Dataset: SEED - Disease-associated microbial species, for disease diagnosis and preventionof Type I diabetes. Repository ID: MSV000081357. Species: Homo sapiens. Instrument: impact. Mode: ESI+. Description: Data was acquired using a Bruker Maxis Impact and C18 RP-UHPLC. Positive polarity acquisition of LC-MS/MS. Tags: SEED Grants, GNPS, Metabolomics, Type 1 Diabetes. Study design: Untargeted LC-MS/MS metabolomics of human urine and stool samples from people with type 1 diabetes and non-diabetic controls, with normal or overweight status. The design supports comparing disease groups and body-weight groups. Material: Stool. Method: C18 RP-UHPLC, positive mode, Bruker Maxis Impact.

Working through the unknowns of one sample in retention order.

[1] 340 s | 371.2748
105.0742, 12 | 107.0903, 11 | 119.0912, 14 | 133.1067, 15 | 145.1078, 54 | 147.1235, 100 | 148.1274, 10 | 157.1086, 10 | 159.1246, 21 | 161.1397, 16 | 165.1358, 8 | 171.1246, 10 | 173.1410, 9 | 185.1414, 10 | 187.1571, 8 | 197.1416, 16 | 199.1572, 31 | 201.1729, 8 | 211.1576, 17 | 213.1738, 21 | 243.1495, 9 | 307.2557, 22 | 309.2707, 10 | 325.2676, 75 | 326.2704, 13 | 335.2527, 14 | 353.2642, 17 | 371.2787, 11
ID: Ranked ion formulas (unconfirmed): C17H35N6O3+ 0.29. Neutral losses: H2O to 353.2642, 2 H2O to 335.2527, CH2O2 to 325.2676, CH2O2 + H2O to 307.2557. Fragments with one fitting formula: 161.1397 C6H17N4O+, 147.1235 C5H15N4O+.

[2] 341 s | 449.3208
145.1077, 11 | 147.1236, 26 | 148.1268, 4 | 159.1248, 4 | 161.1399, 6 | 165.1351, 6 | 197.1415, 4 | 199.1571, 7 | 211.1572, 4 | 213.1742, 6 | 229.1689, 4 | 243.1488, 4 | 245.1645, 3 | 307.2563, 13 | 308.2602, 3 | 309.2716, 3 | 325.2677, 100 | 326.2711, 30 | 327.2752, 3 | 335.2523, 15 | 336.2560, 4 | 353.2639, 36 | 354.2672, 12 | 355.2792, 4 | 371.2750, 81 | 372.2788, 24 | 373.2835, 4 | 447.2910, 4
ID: Neutral losses: C6H6 to 371.2750. Fragments with one fitting formula: 161.1399 C6H17N4O+, 147.1236 C5H15N4O+.

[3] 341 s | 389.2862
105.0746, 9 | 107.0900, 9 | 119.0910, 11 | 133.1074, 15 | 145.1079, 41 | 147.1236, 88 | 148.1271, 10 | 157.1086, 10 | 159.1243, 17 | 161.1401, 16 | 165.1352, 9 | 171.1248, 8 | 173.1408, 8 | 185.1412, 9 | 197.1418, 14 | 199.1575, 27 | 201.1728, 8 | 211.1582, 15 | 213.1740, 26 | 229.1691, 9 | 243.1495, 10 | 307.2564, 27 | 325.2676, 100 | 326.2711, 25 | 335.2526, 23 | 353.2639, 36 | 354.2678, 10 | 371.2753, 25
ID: Neutral losses: H2O to 371.2753, 2 H2O to 353.2639, 3 H2O to 335.2526, CH2O2 + H2O to 325.2676. Fragments with one fitting formula: 161.1401 C6H17N4O+, 147.1236 C5H15N4O+.

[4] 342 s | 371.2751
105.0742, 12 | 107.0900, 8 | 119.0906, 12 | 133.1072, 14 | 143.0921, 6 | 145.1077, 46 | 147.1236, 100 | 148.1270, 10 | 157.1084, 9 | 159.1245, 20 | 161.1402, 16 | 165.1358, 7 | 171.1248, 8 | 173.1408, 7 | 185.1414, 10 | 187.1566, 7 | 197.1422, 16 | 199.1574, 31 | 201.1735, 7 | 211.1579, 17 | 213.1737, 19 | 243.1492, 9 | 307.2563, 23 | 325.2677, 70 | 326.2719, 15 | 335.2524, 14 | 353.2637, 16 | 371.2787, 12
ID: Ranked ion formulas (unconfirmed): C17H35N6O3+ 0.29. Neutral losses: H2O to 353.2637, 2 H2O to 335.2524, CH2O2 to 325.2677, CH2O2 + H2O to 307.2563. Fragments with one fitting formula: 161.1402 C6H17N4O+, 147.1236 C5H15N4O+.

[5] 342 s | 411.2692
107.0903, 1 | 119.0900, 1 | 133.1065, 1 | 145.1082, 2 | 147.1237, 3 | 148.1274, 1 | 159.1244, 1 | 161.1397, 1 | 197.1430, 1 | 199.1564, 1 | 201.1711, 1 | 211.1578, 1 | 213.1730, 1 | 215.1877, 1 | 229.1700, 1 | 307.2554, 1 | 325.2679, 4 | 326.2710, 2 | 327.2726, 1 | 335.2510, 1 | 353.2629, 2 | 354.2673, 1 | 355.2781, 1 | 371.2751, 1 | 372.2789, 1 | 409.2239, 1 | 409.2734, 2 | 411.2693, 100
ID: Ranked ion formulas (unconfirmed): C22H39N2O3S+ 0.09. Neutral losses: C3H2O3 to 325.2679. Fragments with one fitting formula: 161.1397 C6H17N4O+, 147.1237 C5H15N4O+.

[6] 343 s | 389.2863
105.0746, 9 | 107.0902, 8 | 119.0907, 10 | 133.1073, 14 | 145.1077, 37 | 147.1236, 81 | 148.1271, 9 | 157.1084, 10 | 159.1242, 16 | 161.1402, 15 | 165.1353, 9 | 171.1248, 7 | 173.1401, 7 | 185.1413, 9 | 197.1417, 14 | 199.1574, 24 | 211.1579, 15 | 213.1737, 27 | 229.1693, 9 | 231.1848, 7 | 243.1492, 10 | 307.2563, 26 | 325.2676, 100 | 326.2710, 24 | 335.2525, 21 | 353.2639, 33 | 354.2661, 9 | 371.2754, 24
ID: Ranked ion formulas (unconfirmed): C17H37N6O4+ 0.33. Neutral losses: H2O to 371.2754, 2 H2O to 353.2639, 3 H2O to 335.2525, CH2O2 + H2O to 325.2676. Fragments with one fitting formula: 161.1402 C6H17N4O+, 147.1236 C5H15N4O+.

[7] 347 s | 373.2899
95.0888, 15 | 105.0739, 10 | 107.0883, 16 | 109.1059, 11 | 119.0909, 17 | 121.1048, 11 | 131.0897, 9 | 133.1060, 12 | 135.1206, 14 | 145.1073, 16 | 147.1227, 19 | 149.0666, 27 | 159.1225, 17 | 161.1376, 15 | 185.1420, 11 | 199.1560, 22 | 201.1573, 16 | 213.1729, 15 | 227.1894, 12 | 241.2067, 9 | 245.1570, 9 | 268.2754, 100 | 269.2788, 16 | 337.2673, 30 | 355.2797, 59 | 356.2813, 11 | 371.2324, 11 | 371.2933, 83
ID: Neutral losses: H2O to 355.2797, 2 H2O to 337.2673.

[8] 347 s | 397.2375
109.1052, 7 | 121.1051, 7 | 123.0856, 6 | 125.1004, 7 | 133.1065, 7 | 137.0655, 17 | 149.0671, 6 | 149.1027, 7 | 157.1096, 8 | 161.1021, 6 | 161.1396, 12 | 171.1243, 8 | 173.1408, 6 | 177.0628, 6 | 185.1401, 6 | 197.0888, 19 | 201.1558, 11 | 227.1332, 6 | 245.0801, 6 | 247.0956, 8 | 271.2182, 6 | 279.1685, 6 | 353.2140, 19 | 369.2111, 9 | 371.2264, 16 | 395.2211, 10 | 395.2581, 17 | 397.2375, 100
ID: Fragments with one fitting formula: 161.1396 C6H17N4O+.

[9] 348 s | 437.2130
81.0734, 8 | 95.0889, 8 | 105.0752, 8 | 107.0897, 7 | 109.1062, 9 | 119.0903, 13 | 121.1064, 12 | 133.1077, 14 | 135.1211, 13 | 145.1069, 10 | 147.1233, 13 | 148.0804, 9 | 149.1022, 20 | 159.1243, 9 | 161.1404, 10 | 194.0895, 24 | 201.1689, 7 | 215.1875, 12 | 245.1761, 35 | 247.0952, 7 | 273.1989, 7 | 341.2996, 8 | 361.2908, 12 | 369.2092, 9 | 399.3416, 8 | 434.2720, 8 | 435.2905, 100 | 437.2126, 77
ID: Fragments with one fitting formula: 161.1404 C6H17N4O+, 147.1233 C5H15N4O+.

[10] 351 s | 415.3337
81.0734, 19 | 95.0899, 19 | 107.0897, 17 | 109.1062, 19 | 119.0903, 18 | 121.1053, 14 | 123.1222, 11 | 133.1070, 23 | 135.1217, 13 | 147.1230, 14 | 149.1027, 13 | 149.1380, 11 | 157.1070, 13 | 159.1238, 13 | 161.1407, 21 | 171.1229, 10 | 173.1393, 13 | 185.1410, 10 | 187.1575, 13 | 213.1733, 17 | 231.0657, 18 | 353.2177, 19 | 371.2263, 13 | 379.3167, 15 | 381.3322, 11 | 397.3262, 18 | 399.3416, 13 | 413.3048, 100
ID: Neutral losses: H2O to 397.3262. Fragments with one fitting formula: 161.1407 C6H17N4O+, 149.1380 C5H17N4O+.

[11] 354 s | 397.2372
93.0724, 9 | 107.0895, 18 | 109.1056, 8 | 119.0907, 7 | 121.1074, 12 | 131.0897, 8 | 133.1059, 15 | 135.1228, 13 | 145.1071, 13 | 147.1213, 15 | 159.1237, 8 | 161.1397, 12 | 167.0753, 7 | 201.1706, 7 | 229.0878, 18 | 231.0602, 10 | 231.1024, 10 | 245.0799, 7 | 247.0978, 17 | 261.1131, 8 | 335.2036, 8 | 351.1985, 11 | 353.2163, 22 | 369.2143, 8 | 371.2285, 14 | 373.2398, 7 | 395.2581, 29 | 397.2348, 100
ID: Neutral losses: C2H6O to 351.1985. Fragments with one fitting formula: 161.1397 C6H17N4O+.

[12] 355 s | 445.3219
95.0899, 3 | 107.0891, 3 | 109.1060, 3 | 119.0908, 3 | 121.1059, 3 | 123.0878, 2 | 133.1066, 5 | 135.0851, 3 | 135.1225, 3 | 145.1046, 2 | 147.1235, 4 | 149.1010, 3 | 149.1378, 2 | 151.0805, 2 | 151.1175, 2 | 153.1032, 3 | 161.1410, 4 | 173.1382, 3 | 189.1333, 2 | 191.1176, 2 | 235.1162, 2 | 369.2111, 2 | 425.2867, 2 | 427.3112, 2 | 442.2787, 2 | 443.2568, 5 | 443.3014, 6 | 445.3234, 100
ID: Neutral losses: H2O to 427.3112. Fragments with one fitting formula: 161.1410 C6H17N4O+, 147.1235 C5H15N4O+.

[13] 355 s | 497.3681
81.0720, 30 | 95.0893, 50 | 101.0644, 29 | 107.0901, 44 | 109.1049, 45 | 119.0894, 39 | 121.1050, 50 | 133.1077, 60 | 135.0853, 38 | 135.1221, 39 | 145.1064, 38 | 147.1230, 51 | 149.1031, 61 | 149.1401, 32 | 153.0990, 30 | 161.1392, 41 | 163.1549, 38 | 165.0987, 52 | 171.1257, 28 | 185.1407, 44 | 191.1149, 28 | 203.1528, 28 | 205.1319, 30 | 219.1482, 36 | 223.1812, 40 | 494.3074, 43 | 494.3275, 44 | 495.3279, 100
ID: Fragments with one fitting formula: 163.1549 C6H19N4O+, 161.1392 C6H17N4O+, 149.1401 C5H17N4O+.

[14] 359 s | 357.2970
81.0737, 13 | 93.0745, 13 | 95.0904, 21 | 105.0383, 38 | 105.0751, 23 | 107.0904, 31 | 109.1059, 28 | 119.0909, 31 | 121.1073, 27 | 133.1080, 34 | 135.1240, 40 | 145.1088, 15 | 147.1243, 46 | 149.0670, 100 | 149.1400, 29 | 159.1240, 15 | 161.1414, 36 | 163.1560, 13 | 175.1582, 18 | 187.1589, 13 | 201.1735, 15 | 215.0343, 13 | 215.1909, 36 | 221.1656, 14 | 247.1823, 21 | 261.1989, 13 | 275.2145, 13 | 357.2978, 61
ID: Fragments with one fitting formula: 163.1560 C6H19N4O+, 161.1414 C6H17N4O+, 149.1400 C5H17N4O+, 147.1243 C5H15N4O+.

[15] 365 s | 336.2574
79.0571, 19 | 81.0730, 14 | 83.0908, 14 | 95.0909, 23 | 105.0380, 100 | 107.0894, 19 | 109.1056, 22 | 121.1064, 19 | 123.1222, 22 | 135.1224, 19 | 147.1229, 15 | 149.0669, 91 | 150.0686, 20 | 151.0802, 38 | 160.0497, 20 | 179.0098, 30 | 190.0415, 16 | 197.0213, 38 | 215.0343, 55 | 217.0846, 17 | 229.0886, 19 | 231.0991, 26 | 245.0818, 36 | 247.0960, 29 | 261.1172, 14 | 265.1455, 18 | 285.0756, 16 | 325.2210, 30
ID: Best ion formula, uncertain: C20H34NO3+. This scan alone may not settle the call. Some main peaks are unassigned, so the spectrum may be mixed.
